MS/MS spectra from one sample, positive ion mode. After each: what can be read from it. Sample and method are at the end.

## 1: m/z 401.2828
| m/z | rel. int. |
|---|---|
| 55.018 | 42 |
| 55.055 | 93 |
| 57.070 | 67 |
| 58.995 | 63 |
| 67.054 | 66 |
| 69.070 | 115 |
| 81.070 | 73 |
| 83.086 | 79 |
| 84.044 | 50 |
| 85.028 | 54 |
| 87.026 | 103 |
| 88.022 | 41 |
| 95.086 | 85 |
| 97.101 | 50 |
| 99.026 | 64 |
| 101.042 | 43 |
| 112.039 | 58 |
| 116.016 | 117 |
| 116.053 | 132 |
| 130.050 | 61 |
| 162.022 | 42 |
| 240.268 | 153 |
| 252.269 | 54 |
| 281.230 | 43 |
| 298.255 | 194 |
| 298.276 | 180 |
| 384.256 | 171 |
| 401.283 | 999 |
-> Likely formula C21H40N2O3S ([M+H]+, ion C21H41N2O3S+). Class: Carboxylic acids and derivatives. Eluted at 3.2 min.
Candidates for C21H40N2O3S [M+H]+, with the chance of each: CCCCCCCCCCCCCCCC1NC(C(=O)NCC(=O)O)CS1 (in silico), p=0.19; not listed, p=0.81
Fragment ions: 55.018 = C3H3O+; 55.055 = C4H7+; 57.070 = C4H9+; 58.995 = C2H3S+; 67.054 = C5H7+; 69.070 = C5H9+; 81.070 = C6H9+; 83.086 = C6H11+; 84.044 = C4H6NO+; 85.028 = C4H5O2+; 87.026 = C4H7S+; 88.022 = C3H6NS+; 95.086 = C7H11+; 97.101 = C7H13+; 99.026 = C5H7S+; 101.042 = C5H9S+; 112.039 = C5H6NO2+; 116.016 = C4H6NOS+; 116.053 = C5H10NS+; 130.050 = C5H8NO3+; 162.022 = C5H8NO3S+; 240.268 = C16H34N+; 252.269 = C17H34N+; 281.230 = C18H33S+; 384.256 = C21H38NO3S+ loss of NH3; 401.283 = C21H41N2O3S+ (precursor)

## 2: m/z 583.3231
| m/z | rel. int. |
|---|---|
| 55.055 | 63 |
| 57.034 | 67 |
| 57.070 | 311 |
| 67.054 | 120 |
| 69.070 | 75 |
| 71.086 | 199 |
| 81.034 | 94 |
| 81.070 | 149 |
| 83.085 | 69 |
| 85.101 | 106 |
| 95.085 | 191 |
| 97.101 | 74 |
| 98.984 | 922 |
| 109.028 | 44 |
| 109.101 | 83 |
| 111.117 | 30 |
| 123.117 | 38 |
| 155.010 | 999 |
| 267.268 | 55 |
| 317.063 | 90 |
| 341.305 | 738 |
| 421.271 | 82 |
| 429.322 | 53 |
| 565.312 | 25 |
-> Likely the lipid LPI 18:0 (C27H53O12P, [M+H-H2O]+). Eluted at 3.2 min.
Fragment ions: 55.055 = C4H7+; 57.034 = C3H5O+; 57.070 = C4H9+; 67.054 = C5H7+; 69.070 = C5H9+; 71.086 = C5H11+; 81.034 = C5H5O+; 81.070 = C6H9+; 83.085 = C6H11+; 85.101 = C6H13+; 95.085 = C7H11+; 97.101 = C7H13+; 98.984 = H4O4P+; 109.028 = C6H5O2+; 109.101 = C8H13+; 155.010 = C3H8O5P+; 267.268 = C18H35O+; 317.063 = C9H18O10P+; 341.305 = C21H41O3+; 421.271 = C21H42O6P+; 429.322 = C24H45O6+

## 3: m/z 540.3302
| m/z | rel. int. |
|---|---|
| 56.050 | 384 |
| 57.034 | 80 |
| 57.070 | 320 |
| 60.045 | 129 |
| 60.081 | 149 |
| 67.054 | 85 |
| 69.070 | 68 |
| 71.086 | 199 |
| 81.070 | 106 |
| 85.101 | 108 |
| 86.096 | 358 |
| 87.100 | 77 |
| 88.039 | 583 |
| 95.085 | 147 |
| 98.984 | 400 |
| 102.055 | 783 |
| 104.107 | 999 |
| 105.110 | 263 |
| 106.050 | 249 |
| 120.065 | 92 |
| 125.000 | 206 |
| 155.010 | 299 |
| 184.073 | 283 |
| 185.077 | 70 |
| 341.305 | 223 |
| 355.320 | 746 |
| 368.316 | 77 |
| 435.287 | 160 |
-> Tentatively the lipid LPS 19:0 (C25H50NO9P, [M+H]+). Eluted at 3.2 min.
Fragment ions: 56.050 = C3H6N+; 57.034 = C3H5O+; 57.070 = C4H9+; 60.045 = C2H6NO+; 60.081 = C3H10N+; 67.054 = C5H7+; 69.070 = C5H9+; 71.086 = C5H11+; 81.070 = C6H9+; 85.101 = C6H13+; 86.096 = C5H12N+; 88.039 = C3H6NO2+; 95.085 = C7H11+; 98.984 = H4O4P+; 102.055 = C4H8NO2+; 104.107 = C5H14NO+; 106.050 = C3H8NO3+; 120.065 = C4H10NO3+; 125.000 = C2H6O4P+; 155.010 = C3H8O5P+; 184.073 = C5H15NO4P+; 341.305 = C21H41O3+; 355.320 = C22H43O3+; 368.316 = C22H42NO3+; 435.287 = C22H44O6P+

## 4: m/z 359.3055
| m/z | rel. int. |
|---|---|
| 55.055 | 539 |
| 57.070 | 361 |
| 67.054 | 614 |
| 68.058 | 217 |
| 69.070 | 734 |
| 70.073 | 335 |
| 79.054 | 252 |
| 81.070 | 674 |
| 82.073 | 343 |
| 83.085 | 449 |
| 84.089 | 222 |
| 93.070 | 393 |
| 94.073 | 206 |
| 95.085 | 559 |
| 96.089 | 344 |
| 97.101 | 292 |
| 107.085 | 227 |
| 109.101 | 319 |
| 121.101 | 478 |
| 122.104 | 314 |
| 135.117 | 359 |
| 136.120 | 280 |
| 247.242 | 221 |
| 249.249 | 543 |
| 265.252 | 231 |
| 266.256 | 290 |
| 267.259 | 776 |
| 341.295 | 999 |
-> Tentative composition C23H39N2O+. Eluted at 3.2 min.
Fragment ions: 55.055 = C4H7+; 57.070 = C4H9+; 67.054 = C5H7+; 69.070 = C5H9+; 79.054 = C6H7+; 81.070 = C6H9+; 83.085 = C6H11+; 93.070 = C7H9+; 95.085 = C7H11+; 97.101 = C7H13+; 107.085 = C8H11+; 109.101 = C8H13+; 121.101 = C9H13+; 135.117 = C10H15+; 247.242 = C18H31+; 265.252 = C18H33O+ loss of C5H6N2; 341.295 = C23H37N2+ loss of H2O

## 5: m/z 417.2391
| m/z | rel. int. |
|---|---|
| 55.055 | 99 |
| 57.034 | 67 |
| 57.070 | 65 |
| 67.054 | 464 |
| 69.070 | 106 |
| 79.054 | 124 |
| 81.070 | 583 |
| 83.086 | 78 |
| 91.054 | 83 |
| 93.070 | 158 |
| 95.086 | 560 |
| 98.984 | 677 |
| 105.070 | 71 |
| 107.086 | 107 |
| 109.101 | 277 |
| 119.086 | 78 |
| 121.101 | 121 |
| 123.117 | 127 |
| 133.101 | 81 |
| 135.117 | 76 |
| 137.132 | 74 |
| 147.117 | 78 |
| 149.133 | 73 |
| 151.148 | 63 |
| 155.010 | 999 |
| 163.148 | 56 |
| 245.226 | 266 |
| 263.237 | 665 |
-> Tentative composition C21H38O6P+. Eluted at 3.2 min.
Candidates for C21H37O6P [M+H]+, with the chance of each: CPA(18:2(9Z,12Z)/0:0), CCCCCC=CCC=CCCCCCCCC(=O)OCC1COP(=O)(O)O1, p=0.43; not listed, p=0.57
Fragment ions: 55.055 = C4H7+; 57.034 = C3H5O+; 57.070 = C4H9+; 67.054 = C5H7+; 69.070 = C5H9+; 79.054 = C6H7+; 81.070 = C6H9+; 83.086 = C6H11+; 91.054 = C7H7+; 93.070 = C7H9+; 95.086 = C7H11+; 98.984 = H4O4P+; 105.070 = C8H9+; 107.086 = C8H11+; 109.101 = C8H13+; 119.086 = C9H11+; 121.101 = C9H13+; 123.117 = C9H15+; 133.101 = C10H13+; 135.117 = C10H15+; 137.132 = C10H17+; 147.117 = C11H15+; 149.133 = C11H17+; 151.148 = C11H19+; 155.010 = C3H8O5P+; 163.148 = C12H19+; 245.226 = C18H29+; 263.237 = C18H31O+

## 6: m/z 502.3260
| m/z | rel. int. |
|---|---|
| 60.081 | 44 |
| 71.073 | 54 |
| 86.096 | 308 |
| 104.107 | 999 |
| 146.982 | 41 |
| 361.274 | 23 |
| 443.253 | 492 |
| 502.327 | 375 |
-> Likely formula C24H50NO6P ([M+Na]+, ion C24H50NNaO6P+). Class: Glycerophospholipids. Eluted at 3.3 min.
Fragment ions: 60.081 = C3H10N+; 86.096 = C5H12N+; 104.107 = C5H14NO+; 146.982 = C2H5NaO4P+; 443.253 = C21H41NaO6P+ loss of C3H9N; 502.327 = C24H50NNaO6P+ (precursor)

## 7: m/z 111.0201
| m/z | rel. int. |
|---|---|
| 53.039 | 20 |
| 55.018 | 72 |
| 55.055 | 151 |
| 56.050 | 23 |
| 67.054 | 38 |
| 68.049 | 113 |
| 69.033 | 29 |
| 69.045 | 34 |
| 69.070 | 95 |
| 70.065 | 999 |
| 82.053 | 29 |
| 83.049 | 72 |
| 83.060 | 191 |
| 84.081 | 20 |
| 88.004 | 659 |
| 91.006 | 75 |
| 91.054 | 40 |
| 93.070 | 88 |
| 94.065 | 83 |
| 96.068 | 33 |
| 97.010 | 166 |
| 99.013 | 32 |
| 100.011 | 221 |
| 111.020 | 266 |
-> By mass alone: 55.018 C3H3O+. No formula scored well. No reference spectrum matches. Eluted at 3.4 min.

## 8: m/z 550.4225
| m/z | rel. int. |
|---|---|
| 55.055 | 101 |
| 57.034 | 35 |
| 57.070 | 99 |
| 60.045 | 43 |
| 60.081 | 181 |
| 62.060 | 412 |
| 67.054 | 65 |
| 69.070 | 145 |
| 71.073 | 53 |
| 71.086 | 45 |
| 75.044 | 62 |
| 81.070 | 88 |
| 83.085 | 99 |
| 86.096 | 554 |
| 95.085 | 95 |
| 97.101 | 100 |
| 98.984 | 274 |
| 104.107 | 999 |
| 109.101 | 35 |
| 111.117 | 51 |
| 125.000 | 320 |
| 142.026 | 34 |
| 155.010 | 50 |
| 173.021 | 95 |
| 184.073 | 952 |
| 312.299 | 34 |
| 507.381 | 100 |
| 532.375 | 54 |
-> Tentatively the lipid LPE O-24:1 (C29H60NO6P, [M+H]+). Eluted at 3.4 min.
Fragment ions: 55.055 = C4H7+; 57.070 = C4H9+; 60.045 = C2H6NO+; 60.081 = C3H10N+; 62.060 = C2H8NO+; 67.054 = C5H7+; 69.070 = C5H9+; 71.086 = C5H11+; 75.044 = C3H7O2+; 81.070 = C6H9+; 83.085 = C6H11+; 86.096 = C5H12N+; 95.085 = C7H11+; 97.101 = C7H13+; 98.984 = H4O4P+; 104.107 = C5H14NO+; 111.117 = C8H15+; 125.000 = C2H6O4P+; 155.010 = C3H8O5P+; 173.021 = C3H10O6P+; 184.073 = C5H15NO4P+; 507.381 = C27H56O6P+ loss of C2H5N

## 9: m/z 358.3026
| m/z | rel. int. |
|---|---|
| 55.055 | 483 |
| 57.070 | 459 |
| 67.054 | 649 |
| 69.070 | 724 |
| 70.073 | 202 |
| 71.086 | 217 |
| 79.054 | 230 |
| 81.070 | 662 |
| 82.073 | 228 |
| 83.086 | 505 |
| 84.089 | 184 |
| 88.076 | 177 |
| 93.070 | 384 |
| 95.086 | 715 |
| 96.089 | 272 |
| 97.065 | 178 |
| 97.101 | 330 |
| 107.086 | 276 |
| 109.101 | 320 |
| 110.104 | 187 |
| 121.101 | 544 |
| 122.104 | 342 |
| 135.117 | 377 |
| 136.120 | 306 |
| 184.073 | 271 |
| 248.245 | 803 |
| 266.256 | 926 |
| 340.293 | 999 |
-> Precursor loses H2O to 340.293. By mass alone: 135.117 C10H15+, 121.101 C9H13+, 109.101 C8H13+, 107.086 C8H11+, 97.101 C7H13+, 97.065 C6H9O+, 95.086 C7H11+, 93.070 C7H9+, 88.076 C4H10NO+, 83.086 C6H11+, 81.070 C6H9+, 79.054 C6H7+, 71.086 C5H11+, 69.070 C5H9+, 67.054 C5H7+, 57.070 C4H9+, 55.055 C4H7+. No formula scored well. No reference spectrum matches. Eluted at 3.4 min.

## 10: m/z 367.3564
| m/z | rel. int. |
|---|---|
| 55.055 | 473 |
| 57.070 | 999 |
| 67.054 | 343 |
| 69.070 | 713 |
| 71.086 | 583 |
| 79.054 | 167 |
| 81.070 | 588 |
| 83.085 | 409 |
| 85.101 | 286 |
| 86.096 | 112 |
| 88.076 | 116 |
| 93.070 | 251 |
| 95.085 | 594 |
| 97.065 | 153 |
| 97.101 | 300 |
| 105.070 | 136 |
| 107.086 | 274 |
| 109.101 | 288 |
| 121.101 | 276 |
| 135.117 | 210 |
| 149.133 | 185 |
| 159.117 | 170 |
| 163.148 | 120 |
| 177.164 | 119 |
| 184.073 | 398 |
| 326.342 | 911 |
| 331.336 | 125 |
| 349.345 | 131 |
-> Precursor loses H2O to 349.345, 2 H2O to 331.336. By mass alone: 163.148 C12H19+, 159.117 C12H15+, 149.133 C11H17+, 135.117 C10H15+, 121.101 C9H13+, 109.101 C8H13+, 107.086 C8H11+, 105.070 C8H9+, 97.101 C7H13+, 97.065 C6H9O+, 95.085 C7H11+, 93.070 C7H9+, 88.076 C4H10NO+, 86.096 C5H12N+, 85.101 C6H13+, 83.085 C6H11+, 81.070 C6H9+, 79.054 C6H7+, 71.086 C5H11+, 69.070 C5H9+, 67.054 C5H7+, 57.070 C4H9+, 55.055 C4H7+. No formula scored well. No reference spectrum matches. Eluted at 3.6 min.

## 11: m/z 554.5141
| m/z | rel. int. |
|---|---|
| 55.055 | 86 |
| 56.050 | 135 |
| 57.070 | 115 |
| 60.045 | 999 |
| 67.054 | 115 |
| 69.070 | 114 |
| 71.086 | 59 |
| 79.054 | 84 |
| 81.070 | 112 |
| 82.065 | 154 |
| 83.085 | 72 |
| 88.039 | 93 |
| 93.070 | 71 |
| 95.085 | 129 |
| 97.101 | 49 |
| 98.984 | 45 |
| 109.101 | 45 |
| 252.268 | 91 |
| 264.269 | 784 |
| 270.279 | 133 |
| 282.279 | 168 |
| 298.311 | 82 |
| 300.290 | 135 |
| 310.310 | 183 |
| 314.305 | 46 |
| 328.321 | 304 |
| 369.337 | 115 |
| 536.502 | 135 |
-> Likely formula C34H67NO4 ([M+H]+, ion C34H68NO4+). Eluted at 3.6 min.
Fragment ions: 55.055 = C4H7+; 56.050 = C3H6N+; 57.070 = C4H9+; 60.045 = C2H6NO+; 67.054 = C5H7+; 69.070 = C5H9+; 71.086 = C5H11+; 79.054 = C6H7+; 81.070 = C6H9+; 82.065 = C5H8N+; 83.085 = C6H11+; 88.039 = C3H6NO2+; 93.070 = C7H9+; 95.085 = C7H11+; 97.101 = C7H13+; 109.101 = C8H13+; 252.268 = C17H34N+; 264.269 = C18H34N+; 270.279 = C17H36NO+; 282.279 = C18H36NO+; 298.311 = C19H40NO+; 300.290 = C18H38NO2+; 310.310 = C20H40NO+; 314.305 = C19H40NO2+; 328.321 = C20H42NO2+; 369.337 = C23H45O3+; 536.502 = C34H66NO3+ loss of H2O

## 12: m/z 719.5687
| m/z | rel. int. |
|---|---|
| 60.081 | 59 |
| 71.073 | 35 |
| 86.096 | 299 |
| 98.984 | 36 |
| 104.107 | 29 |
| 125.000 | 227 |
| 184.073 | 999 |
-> Likely formula C39H79N2O7P ([M+H]+, ion C39H80N2O7P+). Eluted at 3.7 min.
Fragment ions: 60.081 = C3H10N+; 86.096 = C5H12N+; 125.000 = C2H6O4P+; 184.073 = C5H15NO4P+

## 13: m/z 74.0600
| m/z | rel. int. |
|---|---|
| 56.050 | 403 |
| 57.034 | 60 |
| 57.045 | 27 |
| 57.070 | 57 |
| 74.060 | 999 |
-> Likely formula C3H7NO ([M+H]+, ion C3H8NO+). Eluted at 3.7 min.
Candidates for C3H7NO [M+H]+, with the chance of each: Aminoacetone, CC(=O)CN, p=0.45; not listed, p=0.55
Fragment ions: 56.050 = C3H6N+ loss of H2O; 57.034 = C3H5O+ loss of NH3; 74.060 = C3H8NO+ (precursor)

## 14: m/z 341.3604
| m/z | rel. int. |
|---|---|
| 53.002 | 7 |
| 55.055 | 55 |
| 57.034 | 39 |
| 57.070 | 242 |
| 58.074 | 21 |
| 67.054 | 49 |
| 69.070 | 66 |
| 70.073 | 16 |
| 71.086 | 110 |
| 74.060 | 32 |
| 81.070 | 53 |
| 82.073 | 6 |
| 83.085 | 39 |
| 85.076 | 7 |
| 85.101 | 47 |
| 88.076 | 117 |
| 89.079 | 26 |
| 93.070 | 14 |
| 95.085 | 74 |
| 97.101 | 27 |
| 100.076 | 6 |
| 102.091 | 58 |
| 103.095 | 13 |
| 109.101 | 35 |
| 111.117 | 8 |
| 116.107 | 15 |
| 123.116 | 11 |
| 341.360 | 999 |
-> By mass alone: 116.107 C6H14NO+, 109.101 C8H13+, 102.091 C5H12NO+, 97.101 C7H13+, 95.085 C7H11+, 93.070 C7H9+, 88.076 C4H10NO+, 85.101 C6H13+, 83.085 C6H11+, 81.070 C6H9+, 74.060 C3H8NO+, 71.086 C5H11+, 69.070 C5H9+, 67.054 C5H7+, 57.070 C4H9+, 57.034 C3H5O+, 55.055 C4H7+. No formula scored well. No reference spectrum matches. Eluted at 3.7 min.

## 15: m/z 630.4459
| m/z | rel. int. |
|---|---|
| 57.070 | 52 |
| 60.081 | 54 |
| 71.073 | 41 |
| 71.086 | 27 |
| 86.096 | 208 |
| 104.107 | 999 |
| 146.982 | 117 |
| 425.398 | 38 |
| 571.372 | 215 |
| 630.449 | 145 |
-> Tentatively the lipid LPC 24:0 (C32H66NO7P, [M+Na]+). Eluted at 3.8 min.
Fragment ions: 57.070 = C4H9+; 60.081 = C3H10N+; 86.096 = C5H12N+; 104.107 = C5H14NO+; 146.982 = C2H5NaO4P+; 571.372 = C29H57NaO7P+ loss of C3H9N; 630.449 = C32H66NNaO7P+ (precursor)

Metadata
Organism: Mus musculus
Mass spectrometer: Q Exactive
Preparation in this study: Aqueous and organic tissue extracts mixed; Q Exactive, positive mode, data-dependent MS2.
Extract: aqueous and organic extracts mixed
Material: oesophagus tissue
Method: Q Exactive, positive mode, ddMS2
Project: Mice GIMap Oesophagus Positive
Accession: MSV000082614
